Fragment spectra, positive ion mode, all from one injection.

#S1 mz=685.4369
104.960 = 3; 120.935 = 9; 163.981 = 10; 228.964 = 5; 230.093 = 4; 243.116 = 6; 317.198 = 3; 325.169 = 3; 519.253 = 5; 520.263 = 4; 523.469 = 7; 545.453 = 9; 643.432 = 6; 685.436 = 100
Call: Ion formula C42H63NaO4P+; adduct and structure open. Another ion of the same compound would help confirm this. Eluted at 388 s.

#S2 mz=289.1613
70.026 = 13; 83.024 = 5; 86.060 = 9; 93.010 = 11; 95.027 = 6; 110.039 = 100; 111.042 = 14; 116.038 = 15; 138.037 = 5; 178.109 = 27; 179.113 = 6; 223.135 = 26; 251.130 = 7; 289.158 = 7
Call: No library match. No confident formula. Fragments with one fitting formula: 86.060 C4H8NO+, 83.024 C3H3N2O+. Eluted at 311 s.

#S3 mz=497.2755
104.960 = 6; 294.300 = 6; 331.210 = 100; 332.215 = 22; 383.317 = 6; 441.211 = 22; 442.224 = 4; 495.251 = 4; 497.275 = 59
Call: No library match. Tentative formulas, best first: C26H41O9+ (score 0.55, explains 63%). The first would be C26H40O9 as [M+H]+. If C26H41O9+: peaks explained: 441.211 C22H33O9+, 331.210 C17H31O6+. Mass differences fit C4H8 to 441.211. Eluted at 349 s.

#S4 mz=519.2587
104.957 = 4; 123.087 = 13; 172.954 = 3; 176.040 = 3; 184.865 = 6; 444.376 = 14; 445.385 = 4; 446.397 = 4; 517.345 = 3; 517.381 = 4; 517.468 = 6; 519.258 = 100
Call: Ion formula probably C27H34F3N4O3+. A better scan would help confirm this. Eluted at 386 s.

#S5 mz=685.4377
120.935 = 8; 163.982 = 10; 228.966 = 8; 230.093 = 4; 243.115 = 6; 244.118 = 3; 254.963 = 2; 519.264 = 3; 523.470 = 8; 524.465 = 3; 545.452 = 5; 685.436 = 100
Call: Ion formula C42H63NaO4P+; adduct and structure open. Another ion of the same compound would help confirm this. Eluted at 385 s.

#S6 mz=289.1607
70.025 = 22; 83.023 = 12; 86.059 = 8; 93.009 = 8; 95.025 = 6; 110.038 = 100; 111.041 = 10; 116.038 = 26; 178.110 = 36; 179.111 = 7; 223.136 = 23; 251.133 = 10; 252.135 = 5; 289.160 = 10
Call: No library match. No confident formula. Fragments with one fitting formula: 83.023 C3H3N2O+. Eluted at 308 s.

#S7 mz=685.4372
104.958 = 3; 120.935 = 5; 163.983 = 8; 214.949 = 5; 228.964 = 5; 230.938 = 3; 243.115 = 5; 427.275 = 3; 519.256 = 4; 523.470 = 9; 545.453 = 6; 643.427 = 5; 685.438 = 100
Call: Ion formula C42H63NaO4P+; adduct and structure open. Another ion of the same compound would help confirm this. Eluted at 387 s.

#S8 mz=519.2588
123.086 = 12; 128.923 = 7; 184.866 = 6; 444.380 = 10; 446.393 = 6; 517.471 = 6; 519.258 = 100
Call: Ion formula probably C27H34F3N4O3+. A better scan would help confirm this. Eluted at 387 s.

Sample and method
Organism or sample type: Paenibacillus
MS platform: impact HD
Material: bacterial culture extract
Time: 48 h
Treatment: coffee extract
Medium: BHI
Project: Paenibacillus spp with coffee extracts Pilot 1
Tags: Paenibacillus, Coffee
